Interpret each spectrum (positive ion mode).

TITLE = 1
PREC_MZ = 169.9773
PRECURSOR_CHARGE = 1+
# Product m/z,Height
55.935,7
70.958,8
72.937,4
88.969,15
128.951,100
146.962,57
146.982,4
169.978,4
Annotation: Likely inorganic or metal-containing ion. (p = 0.80). Eluted at 315 s.

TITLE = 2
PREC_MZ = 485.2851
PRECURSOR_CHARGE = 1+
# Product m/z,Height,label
95.086,15,C7H11+
109.065,18,C7H9O+
123.081,16,C8H11O+
139.076,37,C8H11O2+
145.102,9,C11H13+
187.148,8,C14H19+
188.143,17,C13H18N+
204.175,9,C14H22N+
228.175,20,C16H22N+
246.186,100,C16H24NO+
288.196,14,C18H26NO2+
306.206,23,C18H28NO3+
348.217,12,C20H30NO4+
408.238,20,C22H34NO6+ loss of C2H7NO2
Annotation: Likely formula C24H37NO8 ([M+NH4]+, ion C24H41N2O8+). (p = 0.78). Eluted at 316 s.

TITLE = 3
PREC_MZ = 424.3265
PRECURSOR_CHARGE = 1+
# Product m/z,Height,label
57.034,100,C3H5O+
59.050,30,C3H7O+
81.070,11,C6H9+
97.065,3,
99.081,17,C6H11O+
115.076,15,C6H11O2+
117.091,4,
157.123,41,C9H17O2+
184.073,9,
Annotation: [M+NH4]+ of C21H42O7; best candidate, uncertain: C=CCOCC(C)OCC(C)OCC(C)OCC(C)OCC(C)OCC(C)O. Class: Organooxygen compounds. (p = 0.60). Eluted at 316 s.
Chance of each structure for C21H42O7 [M+NH4]+: C=CCOCC(C)OCC(C)OCC(C)OCC(C)OCC(C)OCC(C)O, p=0.60; C=CCOC(C)COC(C)COC(C)COC(C)COC(C)COC(C)CO (in silico), p=0.03; other, p=0.37

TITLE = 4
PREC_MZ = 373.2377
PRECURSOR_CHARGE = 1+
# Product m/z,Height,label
57.034,100,C3H5O+
79.055,78,C6H7+
91.054,89,C7H7+
93.070,93,C7H9+
105.070,89,C8H9+
113.060,66,C6H9O2+
117.070,84,C9H9+
119.086,84,C9H11+
129.055,76,C6H9O3+
129.070,64,C10H9+
131.086,78,C10H11+
149.096,63,C10H13O+
187.112,64,C13H15O+
373.239,79,precursor
Annotation: Tentatively Prorenoate, CC12CCC(=O)C=C1C1CC1C1C2CCC2(C)C1CCC2(O)CCC(=O)O or a related isomer (C23H32O4, [M+H]+). (p = 0.59). Eluted at 316 s.
Chance of each structure for C23H32O4 [M+H]+: Prorenoate, CC12CCC(=O)C=C1C1CC1C1C2CCC2(C)C1CCC2(O)CCC(=O)O, p=0.43; other, p=0.57

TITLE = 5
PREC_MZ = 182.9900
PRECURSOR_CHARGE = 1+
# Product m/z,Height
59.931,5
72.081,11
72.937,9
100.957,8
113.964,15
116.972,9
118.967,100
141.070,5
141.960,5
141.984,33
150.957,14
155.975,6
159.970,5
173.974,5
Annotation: Likely inorganic or metal-containing ion. (p = 0.80). Eluted at 317 s.

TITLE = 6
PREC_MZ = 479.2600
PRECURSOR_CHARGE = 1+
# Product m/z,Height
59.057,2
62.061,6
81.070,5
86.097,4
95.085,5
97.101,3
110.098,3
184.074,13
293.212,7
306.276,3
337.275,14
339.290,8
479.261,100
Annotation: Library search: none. No formula scored well. Small ions: 97.101 C7H13+, 95.085 C7H11+, 86.097 C5H12N+, 81.070 C6H9+, 62.061 C2H8NO+. Eluted at 318 s.

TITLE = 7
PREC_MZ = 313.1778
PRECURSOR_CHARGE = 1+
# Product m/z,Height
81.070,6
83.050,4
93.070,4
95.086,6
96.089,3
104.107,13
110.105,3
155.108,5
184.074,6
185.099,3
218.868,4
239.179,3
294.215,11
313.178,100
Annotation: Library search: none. No formula scored well. Losses from the precursor: C2H2O3 to 239.179. Small ions: 155.108 C9H15O2+, 104.107 C5H14NO+, 95.086 C7H11+, 93.070 C7H9+, 83.050 C5H7O+, 81.070 C6H9+. Often a marker: 104.107 (choline); isomers are possible. Eluted at 318 s.

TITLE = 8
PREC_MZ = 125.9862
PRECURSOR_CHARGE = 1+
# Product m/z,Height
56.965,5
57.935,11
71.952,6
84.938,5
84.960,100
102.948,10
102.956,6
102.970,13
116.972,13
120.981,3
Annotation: Likely inorganic or metal-containing ion. (p = 0.80). Eluted at 318 s.

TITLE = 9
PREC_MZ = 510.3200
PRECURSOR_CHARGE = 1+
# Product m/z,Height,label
86.097,14,C5H12N+
104.107,37,C5H14NO+
125.000,5,C2H6O4P+
184.073,100,C5H15NO4P+
510.319,6,precursor
Annotation: Tentatively the lipid LPC 16:1;O (C24H48NO8P, [M+H]+). (p = 0.95). Eluted at 320 s.

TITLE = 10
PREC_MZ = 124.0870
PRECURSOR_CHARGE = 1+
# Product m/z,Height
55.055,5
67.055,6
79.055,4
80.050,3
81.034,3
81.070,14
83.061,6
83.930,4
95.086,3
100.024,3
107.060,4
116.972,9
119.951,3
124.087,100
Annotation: Ion formula C6H10N3+; adduct and structure open. Eluted at 321 s.

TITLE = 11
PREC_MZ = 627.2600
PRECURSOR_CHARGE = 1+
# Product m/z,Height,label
67.054,11,C5H7+
79.054,9,C6H7+
81.070,26,C6H9+
91.054,10,C7H7+
93.070,9,C7H9+
105.071,16,C8H9+
129.070,32,C10H9+
131.086,10,C10H11+
143.086,32,C11H11+
157.101,10,C12H13+
184.073,23,C9H12O4+•
185.133,100,C14H17+
567.241,9,C26H40NaO12+ loss of C2H4O2
627.262,22,precursor
Annotation: Tentative composition C28H44NaO14+. This ion alone may not settle the call. (p = 0.53). Eluted at 321 s.

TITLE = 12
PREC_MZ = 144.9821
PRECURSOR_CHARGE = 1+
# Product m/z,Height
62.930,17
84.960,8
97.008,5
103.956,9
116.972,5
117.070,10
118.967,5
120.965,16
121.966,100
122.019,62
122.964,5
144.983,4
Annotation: Likely inorganic or metal-containing ion. (p = 0.80). Eluted at 322 s.

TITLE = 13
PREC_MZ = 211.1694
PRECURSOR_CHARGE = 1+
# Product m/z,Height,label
81.034,23,C5H5O+
81.070,62,C6H9+
83.086,23,C6H11+
91.054,39,C7H7+
95.049,25,C6H7O+
95.085,67,C7H11+
109.102,25,C8H13+
119.086,31,
119.957,31,
128.951,100,
133.102,27,C10H13+ loss of C3H10O2
146.962,58,
169.102,28,
211.170,25,precursor
Annotation: Ion formula C13H23O2+; adduct and structure open. (p = 0.99). Eluted at 322 s.

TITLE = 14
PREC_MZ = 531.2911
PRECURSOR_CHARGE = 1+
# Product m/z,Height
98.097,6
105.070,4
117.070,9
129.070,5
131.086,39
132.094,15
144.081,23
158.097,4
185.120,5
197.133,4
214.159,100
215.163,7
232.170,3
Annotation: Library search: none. Formula candidates: C25H43N2O10+ 0.39. Small ions: 144.081 C10H10N+, 131.086 C10H11+, 117.070 C9H9+, 98.097 C6H12N+. Eluted at 323 s.

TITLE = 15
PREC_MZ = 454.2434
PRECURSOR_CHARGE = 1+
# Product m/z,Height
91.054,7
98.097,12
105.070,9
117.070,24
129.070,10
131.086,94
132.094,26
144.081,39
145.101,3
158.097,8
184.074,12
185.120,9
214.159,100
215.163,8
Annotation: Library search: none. Formula candidates: C23H36NO8+ 0.76. Under C23H36NO8+: peaks explained: 214.159 C15H20N+, 158.097 C11H12N+, 131.086 C10H11+, 129.070 C10H9+, 117.070 C9H9+, 105.070 C8H9+, 91.054 C7H7+. Eluted at 324 s.

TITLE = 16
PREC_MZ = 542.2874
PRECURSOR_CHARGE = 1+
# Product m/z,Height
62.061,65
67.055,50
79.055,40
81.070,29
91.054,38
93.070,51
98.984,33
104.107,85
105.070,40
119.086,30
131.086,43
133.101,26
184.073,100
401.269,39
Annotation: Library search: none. Formula candidates: C27H45NO8P+ 0.82; C29H40N3O7+ 0.12. If right, neutral C27H44NO8P, [M+H]+. Under C27H45NO8P+: main product ions: 401.269 C25H37O4+, 184.073 C5H15NO4P+, 133.101 C10H13+, 131.086 C10H11+, 119.086 C9H11+, 105.070 C8H9+, 104.107 C5H14NO+, 98.984 H4O4P+, 93.070 C7H9+, 91.054 C7H7+, 81.070 C6H9+, 79.055 C6H7+, 67.055 C5H7+, 62.061 C2H8NO+. Losses from the precursor: C2H8NO4P to 401.269. Eluted at 324 s.

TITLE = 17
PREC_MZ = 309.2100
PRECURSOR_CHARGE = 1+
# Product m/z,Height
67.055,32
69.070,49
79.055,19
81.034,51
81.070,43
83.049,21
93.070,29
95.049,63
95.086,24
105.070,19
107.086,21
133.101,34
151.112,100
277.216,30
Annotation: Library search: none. Formula candidates: C15H33O4S+ 0.18. Small ions: 133.101 C10H13+, 107.086 C8H11+, 105.070 C8H9+, 95.086 C7H11+, 95.049 C6H7O+, 93.070 C7H9+, 83.049 C5H7O+, 81.070 C6H9+, 81.034 C5H5O+, 79.055 C6H7+, 69.070 C5H9+, 67.055 C5H7+. Eluted at 326 s.

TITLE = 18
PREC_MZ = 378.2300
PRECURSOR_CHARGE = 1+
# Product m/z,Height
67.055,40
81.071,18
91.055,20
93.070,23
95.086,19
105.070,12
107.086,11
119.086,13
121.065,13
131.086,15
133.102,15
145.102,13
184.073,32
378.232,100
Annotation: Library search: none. Formula candidates: C18H36NO5S+ 0.10. Small ions: 133.102 C10H13+, 131.086 C10H11+, 121.065 C8H9O+, 119.086 C9H11+, 107.086 C8H11+, 105.070 C8H9+, 95.086 C7H11+, 93.070 C7H9+, 91.055 C7H7+, 81.071 C6H9+, 67.055 C5H7+. Often a marker: 91.055 (benzyl or tropylium); isomers are possible. Eluted at 327 s.

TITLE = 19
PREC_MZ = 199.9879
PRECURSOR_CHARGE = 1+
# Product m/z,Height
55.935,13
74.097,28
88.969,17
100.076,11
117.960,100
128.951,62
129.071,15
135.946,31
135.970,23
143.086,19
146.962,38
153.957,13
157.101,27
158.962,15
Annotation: Likely inorganic or metal-containing ion. (p = 0.80). Eluted at 328 s.

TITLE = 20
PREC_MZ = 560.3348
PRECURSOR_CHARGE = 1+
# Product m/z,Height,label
60.081,6,C3H10N+
86.097,24,C5H12N+
104.107,92,C5H14NO+
125.000,6,C2H6O4P+
184.074,100,C5H15NO4P+
185.077,4,
501.257,5,
560.338,6,precursor
Annotation: Tentative composition C28H51NO8P+. This ion alone may not settle the call. (p = 0.72). Eluted at 329 s.

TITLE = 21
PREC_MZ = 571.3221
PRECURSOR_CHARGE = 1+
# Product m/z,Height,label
95.086,15,C7H11+
109.065,32,C7H9O+
123.080,57,C8H11O+
131.086,24,C10H11+
139.076,88,C8H11O2+
149.097,9,C10H13O+
214.159,47,C15H20N+
230.191,21,C16H24N+
254.190,40,C18H24N+
272.201,100,C18H26NO+
273.206,9,
296.200,9,C20H26NO+
314.212,24,C20H28NO2+
332.222,47,C20H30NO3+
Annotation: Tentative composition C28H47N2O10+. (p = 0.60). Eluted at 330 s.

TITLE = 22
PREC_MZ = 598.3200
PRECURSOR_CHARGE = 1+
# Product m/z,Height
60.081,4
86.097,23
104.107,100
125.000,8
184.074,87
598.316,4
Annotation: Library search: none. Formula candidates: C28H49NNaO11+ 0.28. Small ions: 104.107 C5H14NO+, 86.097 C5H12N+. Often a marker: 104.107 (choline); isomers are possible. Eluted at 331 s.

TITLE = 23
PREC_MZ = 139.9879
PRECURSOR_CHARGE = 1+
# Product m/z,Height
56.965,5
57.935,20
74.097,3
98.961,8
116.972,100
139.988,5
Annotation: Likely inorganic or metal-containing ion. A better scan would help confirm this. (p = 0.78). Eluted at 331 s.

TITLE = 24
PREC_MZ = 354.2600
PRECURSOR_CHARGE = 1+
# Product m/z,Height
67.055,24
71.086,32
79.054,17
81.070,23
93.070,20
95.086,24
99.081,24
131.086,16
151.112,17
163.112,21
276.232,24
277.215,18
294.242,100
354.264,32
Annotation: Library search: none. No formula scored well. Small ions: 151.112 C10H15O+, 131.086 C10H11+, 99.081 C6H11O+, 95.086 C7H11+, 93.070 C7H9+, 81.070 C6H9+, 79.054 C6H7+, 71.086 C5H11+, 67.055 C5H7+. Eluted at 333 s.

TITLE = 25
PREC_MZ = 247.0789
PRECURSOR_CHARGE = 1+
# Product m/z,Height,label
65.039,27,C5H5+
67.055,17,C5H7+
91.054,41,C7H7+ from *c1ccc(C)cc1
95.049,8,C6H7O+
107.085,17,C8H11+
109.065,34,C7H9O+
119.060,31,
119.086,10,C9H11+
124.088,10,
135.081,25,C9H11O+
155.016,100,C7H7O2S+ from *S(=O)(=O)c1ccc(C)cc1
169.052,14,
173.133,12,
247.079,67,precursor
Annotation: [M+H]+ of C14H14O2S, probably 1-methyl-4-(4-methylphenyl)sulfonylbenzene, Cc1ccc(S(=O)(=O)c2ccc(C)cc2)cc1. Class: Benzene and substituted derivatives. (p = 0.71). Eluted at 333 s.
Chance of each structure for C14H14O2S [M+H]+: 1-methyl-4-(4-methylphenyl)sulfonylbenzene, Cc1ccc(S(=O)(=O)c2ccc(C)cc2)cc1, p=0.71; other, p=0.29

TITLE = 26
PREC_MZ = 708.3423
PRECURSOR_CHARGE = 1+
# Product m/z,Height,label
81.070,23,C6H9+
91.054,17,C7H7+
93.070,17,C7H9+
105.070,11,C8H9+
117.070,10,C9H9+
131.086,20,C10H11+
143.086,12,C11H11+
155.085,18,C12H11+
169.101,27,C13H13+
183.116,11,C14H15+
184.074,23,C9H12O4+•
211.148,100,C16H19+
271.169,70,C18H23O2+
331.191,14,C20H27O4+
Annotation: Likely formula C32H50O16 ([M+NH4]+, ion C32H54NO16+). (p = 0.84). Eluted at 334 s.

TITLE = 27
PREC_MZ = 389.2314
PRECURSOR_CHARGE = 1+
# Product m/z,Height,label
55.018,11,C3H3O+
57.034,13,C3H5O+
73.029,8,C3H5O2+
79.054,8,C6H7+
81.070,7,C6H9+
93.070,7,C7H9+
95.086,8,C7H11+
117.070,7,C9H9+
121.065,7,C8H9O+
129.055,93,C6H9O3+
184.074,7,
297.185,7,C20H25O2+ loss of C3H8O3
349.147,7,
389.231,100,precursor
Annotation: Tentative composition C23H33O5+. This ion alone may not settle the call. (p = 0.72). Eluted at 334 s.

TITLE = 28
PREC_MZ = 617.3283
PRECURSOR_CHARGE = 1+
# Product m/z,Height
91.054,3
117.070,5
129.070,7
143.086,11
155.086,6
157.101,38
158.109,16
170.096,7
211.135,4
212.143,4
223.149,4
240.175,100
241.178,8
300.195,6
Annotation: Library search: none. Formula candidates: C29H49N2O12+ 0.21. Small ions: 170.096 C12H12N+, 157.101 C12H13+, 155.086 C12H11+, 143.086 C11H11+, 129.070 C10H9+, 117.070 C9H9+. Eluted at 335 s.

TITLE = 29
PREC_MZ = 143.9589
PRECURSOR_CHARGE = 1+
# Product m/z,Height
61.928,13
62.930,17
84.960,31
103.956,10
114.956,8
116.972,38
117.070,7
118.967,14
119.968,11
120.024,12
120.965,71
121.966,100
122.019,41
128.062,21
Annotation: Likely inorganic or metal-containing ion. (p = 0.80). Eluted at 336 s.

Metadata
Sample origin: Mus musculus
Instrument: Q Exactive
Preparation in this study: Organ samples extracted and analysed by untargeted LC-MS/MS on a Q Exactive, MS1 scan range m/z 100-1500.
Sample metadata: material: heart; sex: female
Data set: ABX 3D Mouse Plates 22-28
